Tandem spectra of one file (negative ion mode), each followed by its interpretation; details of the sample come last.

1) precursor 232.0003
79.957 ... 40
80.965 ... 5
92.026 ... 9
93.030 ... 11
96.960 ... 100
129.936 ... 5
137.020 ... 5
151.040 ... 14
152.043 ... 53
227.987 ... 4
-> C8H7O6S-; most likely C8H8O6S as [M-H]-. No structure assigned. What was isolated is the M+1 isotope of that ion. Confidence 0.92. The spectrum may be mixed. Retention time: 8.0 min. Collision energy 35.

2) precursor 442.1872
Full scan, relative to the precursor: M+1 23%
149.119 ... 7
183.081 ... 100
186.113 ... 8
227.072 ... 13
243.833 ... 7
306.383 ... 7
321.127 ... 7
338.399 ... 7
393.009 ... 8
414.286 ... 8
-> Candidate ion formulas, none certain: C24H28NO7- 0.85. Top candidate: [M-H]- of C24H29NO7. Under C24H28NO7-: peaks explained: 227.072 C14H11O3-, 186.113 C9H16NO3-, 183.081 C13H11O-. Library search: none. Retention time: 7.9 min. Collision energy 35.

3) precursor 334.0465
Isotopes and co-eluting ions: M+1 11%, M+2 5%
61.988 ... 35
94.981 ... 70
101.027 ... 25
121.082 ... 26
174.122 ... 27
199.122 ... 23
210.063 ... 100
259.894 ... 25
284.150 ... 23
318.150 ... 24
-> Best ion formula, uncertain: C9H18ClNO8P-. Another ion of the same compound would help confirm this. Much of the strong signal is not assigned to this ion. Retention time: 5.9 min. Collision energy 35.

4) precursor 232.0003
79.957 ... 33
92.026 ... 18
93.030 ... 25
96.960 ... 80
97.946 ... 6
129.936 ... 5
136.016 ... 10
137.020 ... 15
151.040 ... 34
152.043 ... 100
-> C8H7O6S-; most likely C8H8O6S as [M-H]-. No structure assigned. What was isolated is the M+1 isotope of that ion. Confidence 0.92. The spectrum may be mixed. Retention time: 8.8 min. Collision energy 35.

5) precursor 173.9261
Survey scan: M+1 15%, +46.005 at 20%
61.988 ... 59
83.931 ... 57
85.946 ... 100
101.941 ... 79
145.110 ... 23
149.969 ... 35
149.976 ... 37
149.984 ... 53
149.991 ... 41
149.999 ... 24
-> Likely inorganic or metal-containing ion. Confidence 0.80. Retention time: 13.4 min. Collision energy 35.

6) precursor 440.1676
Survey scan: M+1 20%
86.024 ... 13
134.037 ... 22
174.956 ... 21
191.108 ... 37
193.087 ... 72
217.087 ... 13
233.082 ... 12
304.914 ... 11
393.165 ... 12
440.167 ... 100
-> Candidate ion formulas, none certain: C19H26N3O9- 0.87. Top candidate: [M-H]- of C19H27N3O9. Under C19H26N3O9-: fragment formulas: 233.082 C13H13O4-, 217.087 C13H13O3-, 193.087 C11H13O3-, 191.108 C12H15O2-, 86.024 C3H4NO2-. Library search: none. Retention time: 9.1 min. Collision energy 35.

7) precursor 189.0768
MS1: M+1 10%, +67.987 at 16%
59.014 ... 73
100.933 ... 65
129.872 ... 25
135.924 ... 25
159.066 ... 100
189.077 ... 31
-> C8H13O5-; most likely C8H14O5 as [M-H]-. No structure assigned. Confidence 0.85. Retention time: 5.2 min. Collision energy 35.
Structure candidates for C8H14O5 [M-H]-, most likely first: [(2R,3S,4R)-2-ethyl-4,5-dihydroxyoxolan-3-yl] acetate, CCC1OC(O)C(O)C1OC(C)=O (0.07) | [(4S,5S)-5-hydroxy-4-methoxyoxolan-2-yl]methyl acetate, COC1CC(COC(C)=O)OC1O (0.03) | none of these (0.90)
Fragment ions: m/z 189.077 C8H13O5- (precursor) | m/z 159.066 C7H11O4- (loss of CH2O) | m/z 59.014 C2H3O2-

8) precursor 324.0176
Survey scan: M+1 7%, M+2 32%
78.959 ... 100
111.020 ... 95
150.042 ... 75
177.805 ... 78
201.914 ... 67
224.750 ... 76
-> Likely inorganic or metal-containing ion. Confidence 0.65. Retention time: 6.1 min. Collision energy 35.

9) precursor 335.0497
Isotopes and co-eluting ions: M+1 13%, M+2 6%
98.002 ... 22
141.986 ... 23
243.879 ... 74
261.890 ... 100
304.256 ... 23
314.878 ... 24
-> Likely inorganic or metal-containing ion. Confidence 0.65. Retention time: 6.0 min. Collision energy 35.

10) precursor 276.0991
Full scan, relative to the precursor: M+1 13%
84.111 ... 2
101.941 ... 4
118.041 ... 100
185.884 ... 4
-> Candidate ion formulas, none certain: C13H14N3O4- 0.88. Top candidate: [M-H]- of C13H15N3O4. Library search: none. Retention time: 7.3 min. Collision energy 35.

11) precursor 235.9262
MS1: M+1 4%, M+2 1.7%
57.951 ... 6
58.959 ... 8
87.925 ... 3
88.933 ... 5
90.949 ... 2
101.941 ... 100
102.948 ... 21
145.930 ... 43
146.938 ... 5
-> Likely inorganic or metal-containing ion. Confidence 0.80. Retention time: 12.7 min. Collision energy 35.

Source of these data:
Organism: Homo sapiens
Instrument: Thermo Fusion Tribrid Orbitrap
Study design: The study examines how faecal microbiota transplantation combined with an anti-inflammatory diet changes the mucosal metabolome in ulcerative colitis. Recto-sigmoidal biopsies were taken from non-IBD controls and from patients before and after 7 weekly FMT-AID sessions.
Sample metadata: treatment: none (non-IBD control); clinical group: non-IBD control; material: colon biopsy; factor: Control; sample source: Biopsy
Title: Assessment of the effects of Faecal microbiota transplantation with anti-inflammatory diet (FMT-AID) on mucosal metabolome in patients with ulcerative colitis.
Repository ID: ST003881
